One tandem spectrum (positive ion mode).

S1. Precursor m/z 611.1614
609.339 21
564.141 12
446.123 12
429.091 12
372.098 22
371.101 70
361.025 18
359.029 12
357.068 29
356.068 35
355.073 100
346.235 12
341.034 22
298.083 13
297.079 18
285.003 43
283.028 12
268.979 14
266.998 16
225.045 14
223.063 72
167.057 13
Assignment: Tentative composition C27H31O16+. Another ion of the same compound would help confirm this. (p = 0.73). Eluted at 5.7 min.

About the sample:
Organism or sample type: Homo sapiens
Mass spectrometer: maXis
Preparation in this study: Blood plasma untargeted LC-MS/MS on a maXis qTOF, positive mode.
Sample: time: 120 min after dosing; method: LC-MS/MS positive mode maXis; clinical group: before antibiotics; treatment: probe drugs (omeprazole, dextromethorphan, caffeine, midazolam); material: blood plasma
Data set: INN - Drug Metabolism Blood
